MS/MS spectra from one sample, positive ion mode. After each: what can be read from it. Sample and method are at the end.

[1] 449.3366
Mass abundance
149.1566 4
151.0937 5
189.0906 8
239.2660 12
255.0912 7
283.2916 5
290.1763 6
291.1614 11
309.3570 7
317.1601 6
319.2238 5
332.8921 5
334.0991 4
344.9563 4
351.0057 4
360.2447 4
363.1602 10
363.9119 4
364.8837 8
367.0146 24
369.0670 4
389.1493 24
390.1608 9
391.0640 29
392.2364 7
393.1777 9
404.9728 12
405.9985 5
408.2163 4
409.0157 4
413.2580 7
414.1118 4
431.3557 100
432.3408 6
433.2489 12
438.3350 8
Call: Tentative composition C26H45N2O4+. This scan alone may not settle the call. Much of the strong signal is not assigned to this ion. RT = 13.5 min

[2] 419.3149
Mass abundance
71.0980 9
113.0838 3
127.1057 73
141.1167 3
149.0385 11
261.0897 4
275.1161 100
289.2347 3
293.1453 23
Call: Tentative composition C26H43O4+. This scan alone may not settle the call. Much of the strong signal is not assigned to this ion. RT = 13.5 min

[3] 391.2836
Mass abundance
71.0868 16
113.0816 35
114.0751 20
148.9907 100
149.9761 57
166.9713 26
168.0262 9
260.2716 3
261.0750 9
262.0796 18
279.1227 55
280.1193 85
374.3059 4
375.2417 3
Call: Tentative composition C24H39O4+. This scan alone may not settle the call. Much of the strong signal is not assigned to this ion. RT = 13.6 min

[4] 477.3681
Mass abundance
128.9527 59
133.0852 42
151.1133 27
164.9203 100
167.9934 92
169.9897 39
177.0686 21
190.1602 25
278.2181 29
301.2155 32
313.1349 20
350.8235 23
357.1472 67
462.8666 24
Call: Tentative composition C28H49N2O4+. This scan alone may not settle the call. RT = 13.6 min

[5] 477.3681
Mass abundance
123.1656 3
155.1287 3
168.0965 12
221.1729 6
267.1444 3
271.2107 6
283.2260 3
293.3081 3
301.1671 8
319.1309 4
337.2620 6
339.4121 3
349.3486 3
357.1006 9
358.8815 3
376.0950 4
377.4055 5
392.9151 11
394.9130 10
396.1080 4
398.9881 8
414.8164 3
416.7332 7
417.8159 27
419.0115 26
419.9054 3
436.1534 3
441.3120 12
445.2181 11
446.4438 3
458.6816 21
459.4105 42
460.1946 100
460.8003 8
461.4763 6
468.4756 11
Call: Tentative composition C28H49N2O4+. This scan alone may not settle the call. Much of the strong signal is not assigned to this ion. RT = 13.6 min

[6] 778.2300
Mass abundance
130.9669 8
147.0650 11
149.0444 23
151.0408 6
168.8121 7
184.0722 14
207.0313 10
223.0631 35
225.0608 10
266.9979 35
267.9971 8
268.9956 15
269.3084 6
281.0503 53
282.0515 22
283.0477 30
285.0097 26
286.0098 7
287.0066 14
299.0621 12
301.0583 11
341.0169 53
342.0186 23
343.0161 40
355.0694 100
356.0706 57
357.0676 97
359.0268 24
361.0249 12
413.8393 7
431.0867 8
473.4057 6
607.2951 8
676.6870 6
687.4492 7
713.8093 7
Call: By mass alone: 149.0444 C5H9O5+, 147.0650 C6H11O4+. No confident formula. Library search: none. RT = 13.7 min

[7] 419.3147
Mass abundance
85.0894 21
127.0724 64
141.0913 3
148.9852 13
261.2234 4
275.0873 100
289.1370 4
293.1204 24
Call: Ion formula C26H43O4+; adduct and structure open. This scan alone may not settle the call. Much of the strong signal is not assigned to this ion. RT = 13.7 min

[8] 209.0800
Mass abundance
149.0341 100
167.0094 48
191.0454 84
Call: Tentative composition C11H13O4+. This scan alone may not settle the call. Much of the strong signal is not assigned to this ion. RT = 13.8 min

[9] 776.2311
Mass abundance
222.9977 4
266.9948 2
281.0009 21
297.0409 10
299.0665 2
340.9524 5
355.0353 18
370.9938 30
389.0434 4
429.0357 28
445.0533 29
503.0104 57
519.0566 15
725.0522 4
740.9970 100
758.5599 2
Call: Reads as siloxane background ion. This scan alone may not settle the call. Confidence 0.93. RT = 13.8 min

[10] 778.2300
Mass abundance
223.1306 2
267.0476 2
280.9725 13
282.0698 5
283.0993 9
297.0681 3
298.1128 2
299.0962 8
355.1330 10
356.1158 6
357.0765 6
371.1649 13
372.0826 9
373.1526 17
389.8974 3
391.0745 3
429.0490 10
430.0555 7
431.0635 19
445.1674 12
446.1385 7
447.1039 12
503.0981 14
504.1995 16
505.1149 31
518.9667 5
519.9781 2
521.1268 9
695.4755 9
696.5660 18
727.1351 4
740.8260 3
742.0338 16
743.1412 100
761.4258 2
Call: Reads as siloxane background ion. This scan alone may not settle the call. Confidence 0.93. RT = 13.8 min

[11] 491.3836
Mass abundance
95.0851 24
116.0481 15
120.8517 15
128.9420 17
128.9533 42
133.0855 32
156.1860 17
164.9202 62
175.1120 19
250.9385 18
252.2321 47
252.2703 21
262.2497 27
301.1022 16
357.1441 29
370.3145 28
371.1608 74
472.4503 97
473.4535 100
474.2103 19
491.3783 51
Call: By mass alone: 133.0855 C6H13O3+, 95.0851 C7H11+. No confident formula. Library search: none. RT = 14.0 min

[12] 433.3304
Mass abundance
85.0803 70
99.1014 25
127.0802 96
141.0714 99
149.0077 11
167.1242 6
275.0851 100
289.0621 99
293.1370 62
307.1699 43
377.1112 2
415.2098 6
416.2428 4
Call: Tentative composition C27H45O4+. This scan alone may not settle the call. Much of the strong signal is not assigned to this ion. RT = 14.1 min

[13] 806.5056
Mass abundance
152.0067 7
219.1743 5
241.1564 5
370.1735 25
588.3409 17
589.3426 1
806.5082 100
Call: [M+Na]+ of C48H69N3O6; a weak lead is CC(C)Cc1cc(Cn2c(=O)n(Cc3cc(CC(C)C)c(O)c(C(C)(C)C)c3)c(=O)n(Cc3cc(CC(C)C)c(O)c(C(C)(C)C)c3)c2=O)cc(C(C)(C)C)c1O or something close to it. Class: Benzene and substituted derivatives. Confidence 0.51. RT = 14.1 min.
Peak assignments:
- 806.5082 = C48H69N3NaO6+ (precursor)
- 370.1735 = C18H25N3NaO4+
- 241.1564 = C15H22NaO+
- 219.1743 = C15H23O+
- 152.0067 = C3H3N3NaO3+
Chance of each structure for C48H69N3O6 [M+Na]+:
- Irganox 3114, CC(C)(C)c1cc(Cn2c(=O)n(Cc3cc(C(C)(C)C)c(O)c(C(C)(C)C)c3)c(=O)n(Cc3cc(C(C)(C)C)c(O)c(C(C)(C)C)c3)c2=O)cc(C(C)(C)C)c1O: 30%
- CC(C)Cc1cc(Cn2c(=O)n(Cc3cc(CC(C)C)c(O)c(C(C)(C)C)c3)c(=O)n(Cc3cc(CC(C)C)c(O)c(C(C)(C)C)c3)c2=O)cc(C(C)(C)C)c1O: 3%
- other: 67%

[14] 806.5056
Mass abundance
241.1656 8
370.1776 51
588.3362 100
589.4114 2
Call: Tentative composition C48H69N3NaO6+. This scan alone may not settle the call. RT = 14.1 min

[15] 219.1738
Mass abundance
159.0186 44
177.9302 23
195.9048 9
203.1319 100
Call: Tentative composition C15H23O+. This scan alone may not settle the call. Much of the strong signal is not assigned to this ion. RT = 14.3 min

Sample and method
Organism: Homo sapiens
Mass spectrometer: LTQ Velos ETD
Preparation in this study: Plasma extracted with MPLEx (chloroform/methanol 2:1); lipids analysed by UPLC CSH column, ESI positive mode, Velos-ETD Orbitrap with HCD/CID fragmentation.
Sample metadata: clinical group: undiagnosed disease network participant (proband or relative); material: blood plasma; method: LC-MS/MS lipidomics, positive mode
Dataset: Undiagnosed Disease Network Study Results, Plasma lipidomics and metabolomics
